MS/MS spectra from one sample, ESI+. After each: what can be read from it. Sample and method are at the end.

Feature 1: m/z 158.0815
# high (> 30 %)
70.066 [C4H8N+ (loss of C3H4O3)],112.076 [C6H10NO+ (loss of CH2O2)],116.071 [C5H10NO2+ (loss of C2H2O)],140.071 [C7H10NO2+ (loss of H2O)]
# mid (10–30 %)
98.060 [C5H8NO+ (loss of C2H4O2)],106.992,128.951,129.103,158.081 [C7H12NO3+ (precursor)]
# low (≤ 10 %)
55.935,72.081 [C4H10N+ (loss of C3H2O3)],97.008,125.003,135.946
Which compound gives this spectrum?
[M+H]+ of C7H11NO3; best candidate, uncertain: N-acetylproline, CC(=O)N1CCCC1C(=O)O. (p = 0.68). tR 37 s.
Possible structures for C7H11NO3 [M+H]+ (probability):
- N-acetylproline, CC(=O)N1CCCC1C(=O)O (68%)
- none of these (32%)

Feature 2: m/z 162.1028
# high (> 30 %)
162.103 [C9H12N3+ (precursor)]
# low (≤ 10 %)
80.050 [C5H6N+ (loss of C4H6N2)],86.060,95.060 [C5H7N2+ (loss of C4H5N)],105.034,114.045,135.092 [C8H11N2+ (loss of HCN)]
Identity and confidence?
Likely formula C9H11N3 ([M+H]+, ion C9H12N3+). (p = 0.74). tR 37 s.

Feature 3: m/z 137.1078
# high (> 30 %)
70.066 [C4H8N+ (loss of C4H5N)],94.065 [C6H8N+ (loss of C2H5N)],96.081 [C6H10N+ (loss of C2H3N)],97.076 [C5H9N2+ (loss of C3H4)],98.060,112.076,122.060
# mid (10–30 %)
80.050 [C5H6N+ (loss of C3H7N)],82.065 [C5H8N+ (loss of C3H5N)],84.081 [C5H10N+ (loss of C3H3N)],85.076 [C4H9N2+ (loss of C4H4)],108.045,110.060,111.092 [C6H11N2+ (loss of C2H2)]
What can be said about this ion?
Tentative composition C8H13N2+. (p = 0.80). tR 37 s.

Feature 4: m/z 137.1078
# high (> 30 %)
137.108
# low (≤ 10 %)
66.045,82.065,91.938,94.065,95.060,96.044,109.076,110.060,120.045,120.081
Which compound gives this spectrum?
Tentative composition C8H13N2+. tR 38 s.

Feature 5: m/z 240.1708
# high (> 30 %)
70.066 [C4H8N+],86.060 [C4H8NO+],112.076 [C6H10NO+],115.087 [C5H11N2O+],129.103 [C6H13N2O+],140.071 [C7H10NO2+],197.093
# mid (10–30 %)
72.081 [C4H10N+],86.096 [C5H12N+],98.060 [C5H8NO+],100.076 [C5H10NO+],127.087 [C6H11N2O+],183.149 [C10H19N2O+ (loss of C2H3NO)],225.160
What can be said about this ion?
Tentative composition C12H22N3O2+. (p = 0.51). tR 38 s.

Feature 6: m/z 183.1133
# high (> 30 %)
115.087 [C5H11N2O+ (loss of C4H4O)]
# mid (10–30 %)
70.066 [C4H8N+],140.071 [C7H10NO2+ (loss of C2H5N)]
# low (≤ 10 %)
72.081 [C4H10N+],84.081 [C5H10N+ (loss of C4H5NO2)],86.097 [C5H12N+ (loss of C4H3NO2)],98.060 [C5H8NO+ (loss of C4H7NO)],112.076 [C6H10NO+ (loss of C3H5NO)],124.076,125.071 [C6H9N2O+ (loss of C3H6O)],139.087 [C7H11N2O+ (loss of C2H4O)],155.118 [C8H15N2O+ (loss of CO)],168.103,168.139
What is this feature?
Likely formula C9H14N2O2 ([M+H]+, ion C9H15N2O2+). (p = 0.75). tR 38 s.

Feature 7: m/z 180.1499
# high (> 30 %)
111.092 [C6H11N2+ (loss of C4H7N)],180.150 [C10H18N3+ (precursor)]
# mid (10–30 %)
70.066 [C4H8N+],135.056
# low (≤ 10 %)
135.092,136.076,150.092,153.102,163.050,163.087
Annotation?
Ion formula C10H18N3+; adduct and structure open. This scan alone may not settle the call. (p = 0.97). tR 38 s.

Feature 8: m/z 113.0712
# high (> 30 %)
113.071 [C5H9N2O+ (precursor)]
# mid (10–30 %)
70.066 [C4H8N+ (loss of HNCO)]
# low (≤ 10 %)
67.055,68.050 [C4H6N+ (loss of CH3NO)],69.070,71.061 [C3H7N2+ (loss of C2H2O)],72.937,79.055,81.058,84.081,85.076 [C4H9N2+ (loss of CO)],95.086,96.081
Identity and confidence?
Likely formula C5H8N2O ([M+H]+, ion C5H9N2O+). (p = 0.75). tR 39 s.

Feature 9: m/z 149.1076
# high (> 30 %)
149.108 [C9H13N2+ (precursor)]
# low (≤ 10 %)
55.055 [C4H7+ (loss of C5H6N2)],80.050 [C5H6N+ (loss of C4H7N)],82.065 [C5H8N+ (loss of C4H5N)],106.065 [C7H8N+ (loss of C2H5N)],107.060 [C6H7N2+ (loss of C3H6)],108.081 [C7H10N+ (loss of C2H3N)],110.009,122.060,123.092 [C7H11N2+ (loss of C2H2)],128.019,132.045,132.081 [C9H10N+ (loss of NH3)],134.097
Best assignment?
Ion formula C9H13N2+; adduct and structure open. (p = 0.95). tR 39 s.

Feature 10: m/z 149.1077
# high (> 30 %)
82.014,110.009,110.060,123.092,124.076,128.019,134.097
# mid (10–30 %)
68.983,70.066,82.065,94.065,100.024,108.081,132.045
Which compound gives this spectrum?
Ion formula C9H13N2+; adduct and structure open. Much of the strong signal is not assigned to this ion. tR 40 s.

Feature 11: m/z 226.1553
# high (> 30 %)
70.066 [C4H8N+]
# mid (10–30 %)
86.097 [C5H12N+],115.087 [C5H11N2O+],116.071 [C5H10NO2+]
# low (≤ 10 %)
72.081 [C4H10N+],98.060 [C5H8NO+],100.076 [C5H10NO+],112.076 [C6H10NO+],127.087,140.071 [C7H10NO2+ (loss of C4H10N2)],154.086,183.113 [C9H15N2O2+ (loss of C2H5N)],183.150 [C10H19N2O+ (loss of HNCO)],211.145
Which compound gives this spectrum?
Tentative composition C11H20N3O2+. (p = 0.61). tR 40 s.

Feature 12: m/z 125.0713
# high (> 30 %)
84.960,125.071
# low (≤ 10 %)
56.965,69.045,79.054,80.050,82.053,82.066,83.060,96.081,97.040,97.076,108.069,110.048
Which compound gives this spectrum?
Tentative composition C6H9N2O+. tR 40 s.

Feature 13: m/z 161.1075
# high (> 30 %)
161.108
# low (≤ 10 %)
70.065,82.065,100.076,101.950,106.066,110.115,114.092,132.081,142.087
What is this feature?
Tentative composition C10H13N2+. This scan alone may not settle the call. tR 41 s.

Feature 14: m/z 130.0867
# high (> 30 %)
70.066 [C4H8N+ (loss of C2H4O2)],71.050 [C4H7O+ (loss of C2H5NO)],98.060 [C5H8NO+ (loss of CH4O)],130.087 [C6H12NO2+ (precursor)]
# mid (10–30 %)
56.050 [C3H6N+ (loss of C3H6O2)],84.081 [C5H10N+ (loss of CH2O2)],85.065 [C5H9O+ (loss of CH3NO)],88.076 [C4H10NO+ (loss of C2H2O)],88.953,97.008,99.044 [C5H7O2+ (loss of CH5N)],112.076 [C6H10NO+ (loss of H2O)]
# low (≤ 10 %)
84.045 [C4H6NO+ (loss of C2H6O)],86.060 [C4H8NO+ (loss of C2H4O)]
Annotation?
Likely formula C6H11NO2 ([M+H]+, ion C6H12NO2+). (p = 0.76). tR 42 s.

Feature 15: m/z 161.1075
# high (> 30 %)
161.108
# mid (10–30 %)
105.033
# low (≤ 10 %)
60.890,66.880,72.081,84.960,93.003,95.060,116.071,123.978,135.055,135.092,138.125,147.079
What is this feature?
Ion formula C10H13N2+; adduct and structure open. This scan alone may not settle the call. tR 42 s.

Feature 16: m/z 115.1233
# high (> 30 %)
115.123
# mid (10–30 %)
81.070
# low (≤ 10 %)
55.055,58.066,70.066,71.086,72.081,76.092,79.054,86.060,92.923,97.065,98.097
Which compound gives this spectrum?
Likely formula C6H14N2 ([M+H]+, ion C6H15N2+). tR 43 s.

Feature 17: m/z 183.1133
# high (> 30 %)
70.066 [C4H8N+],113.964,141.959,183.113 [C9H15N2O2+ (precursor)]
# mid (10–30 %)
124.076 [C7H10NO+ (loss of C2H5NO)],131.974,137.071 [C7H9N2O+ (loss of C2H6O)],138.056 [C7H8NO2+ (loss of C2H7N)],138.092 [C8H12NO+ (loss of CH3NO)],141.103 [C7H13N2O+ (loss of C2H2O)],165.066,165.103 [C9H13N2O+ (loss of H2O)],166.087 [C9H12NO2+ (loss of NH3)],166.123
Best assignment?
Tentative composition C9H15N2O2+. This scan alone may not settle the call. (p = 0.84). tR 43 s.

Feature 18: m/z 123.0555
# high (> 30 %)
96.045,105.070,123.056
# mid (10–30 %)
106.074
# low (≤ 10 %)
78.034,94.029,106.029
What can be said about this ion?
Likely formula C6H6N2O ([M+H]+, ion C6H7N2O+). tR 44 s.

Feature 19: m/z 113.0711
# high (> 30 %)
113.071 [C5H9N2O+ (precursor)]
# mid (10–30 %)
70.066 [C4H8N+ (loss of HNCO)],84.045 [C4H6NO+ (loss of CH3N)]
# low (≤ 10 %)
53.039 [C4H5+ (loss of CH4N2O)],56.050 [C3H6N+ (loss of C2H3NO)],58.066 [C3H8N+ (loss of C2HNO)],67.055,68.050 [C4H6N+ (loss of CH3NO)],69.070,72.937,84.081,94.066,95.049,96.081
What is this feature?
Likely formula C5H8N2O ([M+H]+, ion C5H9N2O+). (p = 0.90). tR 44 s.
Possible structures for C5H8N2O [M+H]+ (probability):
- 4-methyl-5,6-dihydro-1H-pyrimidin-2-one, CC1=NC(=O)NCC1 (23%)
- none of these (77%)

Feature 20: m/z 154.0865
# high (> 30 %)
70.066 [C4H8N+ (loss of C4H4O2)],86.097,98.060 [C5H8NO+ (loss of C3H4O)],110.060 [C6H8NO+ (loss of C2H4O)],138.091
# mid (10–30 %)
69.070 [C5H9+ (loss of C3H3NO2)],83.049 [C5H7O+ (loss of C3H5NO)],95.086 [C7H11+ (loss of CHNO2)],112.076 [C6H10NO+ (loss of C2H2O)],114.055 [C5H8NO2+ (loss of C3H4)],114.091,124.076 [C7H10NO+ (loss of CH2O)],127.123,138.055 [C7H8NO2+ (loss of CH4)]
Best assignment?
Tentative composition C8H12NO2+. (p = 0.89). tR 44 s.

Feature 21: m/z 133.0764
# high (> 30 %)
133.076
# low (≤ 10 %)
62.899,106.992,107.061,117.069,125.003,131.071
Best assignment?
Tentative composition C8H9N2+. tR 44 s.

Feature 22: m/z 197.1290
# high (> 30 %)
179.118 [C10H15N2O+ (loss of H2O)],197.129 [C10H17N2O2+ (precursor)]
# mid (10–30 %)
70.066 [C4H8N+],72.081 [C4H10N+],151.087 [C8H11N2O+ (loss of C2H6O)],152.071 [C8H10NO2+ (loss of C2H7N)],165.102 [C9H13N2O+ (loss of CH4O)],167.118 [C9H15N2O+ (loss of CH2O)],179.082,180.102 [C10H14NO2+ (loss of NH3)]
# low (≤ 10 %)
137.108 [C8H13N2+ (loss of C2H4O2)],138.055 [C7H8NO2+ (loss of C3H9N)],138.092 [C8H12NO+ (loss of C2H5NO)],152.107 [C9H14NO+ (loss of CH3NO)]
Which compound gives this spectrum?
Likely formula C10H16N2O2 ([M+H]+, ion C10H17N2O2+). (p = 0.82). tR 45 s.

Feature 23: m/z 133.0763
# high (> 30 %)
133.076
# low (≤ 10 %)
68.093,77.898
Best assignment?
Tentative composition C8H9N2+. This scan alone may not settle the call. tR 45 s.

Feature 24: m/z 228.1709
# high (> 30 %)
70.066 [C4H8N+],72.081 [C4H10N+],86.097 [C5H12N+],115.087 [C5H11N2O+],116.071 [C5H10NO2+],129.103 [C6H13N2O+ (loss of C5H9NO)],183.113 [C9H15N2O2+ (loss of C2H7N)]
# mid (10–30 %)
112.076 [C6H10NO+],210.124
# low (≤ 10 %)
84.045 [C4H6NO+],127.087 [C6H11N2O+],140.071 [C7H10NO2+ (loss of C4H12N2)],183.150 [C10H19N2O+ (loss of CH3NO)],211.108
Identity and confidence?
Tentative composition C11H22N3O2+. Likely class: Carboxylic acids and derivatives. (p = 0.87). tR 45 s.

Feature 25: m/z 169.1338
# high (> 30 %)
70.065 [C4H8N+ (loss of C5H9NO)],72.081 [C4H10N+ (loss of C5H7NO)],84.081 [C5H10N+ (loss of C4H7NO)],100.112 [C6H14N+ (loss of C3H3NO)],111.081 [C7H11O+ (loss of C2H6N2)],112.076 [C6H10NO+ (loss of C3H7N)],125.096 [C8H13O+ (loss of CH4N2)],126.092 [C7H12NO+ (loss of C2H5N)],154.086
# mid (10–30 %)
129.102 [C6H13N2O+ (loss of C3H4)],140.071,143.118 [C7H15N2O+ (loss of C2H2)],153.091,154.123
Which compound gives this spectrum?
Likely formula C9H16N2O ([M+H]+, ion C9H17N2O+). (p = 0.85). tR 46 s.

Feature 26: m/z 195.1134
# high (> 30 %)
70.066 [C4H8N+],195.113 [C10H15N2O2+ (precursor)]
# mid (10–30 %)
98.060 [C5H8NO+ (loss of C5H7NO)],149.108 [C9H13N2+ (loss of CH2O2)],150.055 [C8H8NO2+ (loss of C2H7N)],151.087 [C8H11N2O+ (loss of C2H4O)],177.102 [C10H13N2O+ (loss of H2O)],178.123,179.082 [C9H11N2O2+ (loss of CH4)]
# low (≤ 10 %)
120.081 [C8H10N+ (loss of C2H5NO2)],129.102 [C6H13N2O+ (loss of C4H2O)],134.097 [C9H12N+ (loss of CH3NO2)],135.092 [C8H11N2+ (loss of C2H4O2)],136.076 [C8H10NO+ (loss of C2H5NO)]
What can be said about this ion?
Likely formula C10H14N2O2 ([M+H]+, ion C10H15N2O2+). (p = 0.85). tR 47 s.
Possible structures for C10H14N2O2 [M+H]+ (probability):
- O=C1C2CCCN2C(=O)C2CCCN12 (50%)
- C=CCC1NC(=O)C2CCCN2C1=O (5%)
- O=C1NC2(CCC2)C(=O)N2CCCC12 (4%)
- none of these (41%)

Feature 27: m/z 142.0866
# high (> 30 %)
84.960,99.044 [C5H7O2+ (loss of C2H5N)]
# mid (10–30 %)
70.066 [C4H8N+ (loss of C3H4O2)],85.065 [C5H9O+ (loss of C2H3NO)],88.076 [C4H10NO+ (loss of C3H2O)],98.096 [C6H12N+ (loss of CO2)],99.081 [C6H11O+ (loss of HNCO)],113.060 [C6H9O2+ (loss of CH3N)],126.092
# low (≤ 10 %)
55.055 [C4H7+ (loss of C3H5NO2)],71.050 [C4H7O+ (loss of C3H5NO)],81.070 [C6H9+ (loss of CH3NO2)],102.091,102.970
Annotation?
Tentative composition C7H12NO2+. This scan alone may not settle the call. (p = 0.89). tR 47 s.

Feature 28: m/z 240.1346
# high (> 30 %)
70.066 [C4H8N+],115.087 [C5H11N2O+],129.103 [C6H13N2O+]
# mid (10–30 %)
58.066 [C3H8N+],72.081 [C4H10N+],84.081 [C5H10N+],86.060 [C4H8NO+],98.097 [C6H12N+],100.076 [C5H10NO+],116.071 [C5H10NO2+],183.113 [C9H15N2O2+ (loss of C2H3NO)],225.160
# low (≤ 10 %)
86.097 [C5H12N+],127.087 [C6H11N2O+]
Identity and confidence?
Likely formula C11H17N3O3 ([M+H]+, ion C11H18N3O3+). This scan alone may not settle the call. (p = 0.71). tR 48 s.
Possible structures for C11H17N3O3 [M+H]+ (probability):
- O=C1CCC(C(=O)NCC(=O)N2CCCC2)N1 (19%)
- none of these (81%)

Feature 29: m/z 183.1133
# high (> 30 %)
70.066 [C4H8N+],113.964,124.076 [C7H10NO+ (loss of C2H5NO)],141.959,183.113 [C9H15N2O2+ (precursor)]
# mid (10–30 %)
98.060 [C5H8NO+ (loss of C4H7NO)],101.950,131.975,138.092 [C8H12NO+ (loss of CH3NO)],141.103 [C7H13N2O+ (loss of C2H2O)],155.118 [C8H15N2O+ (loss of CO)],165.066,165.103 [C9H13N2O+ (loss of H2O)],166.087 [C9H12NO2+ (loss of NH3)]
What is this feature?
Tentative composition C9H15N2O2+. This scan alone may not settle the call. (p = 0.80). tR 48 s.

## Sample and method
Species: Homo sapiens
Instrument: Q Exactive
Study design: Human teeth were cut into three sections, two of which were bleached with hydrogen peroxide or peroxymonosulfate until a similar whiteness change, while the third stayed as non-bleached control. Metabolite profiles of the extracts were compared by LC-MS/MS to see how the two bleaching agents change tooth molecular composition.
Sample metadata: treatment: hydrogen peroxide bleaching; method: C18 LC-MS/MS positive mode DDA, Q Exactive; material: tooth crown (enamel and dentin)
Project: phase 3 300 human teeth samples
Tags: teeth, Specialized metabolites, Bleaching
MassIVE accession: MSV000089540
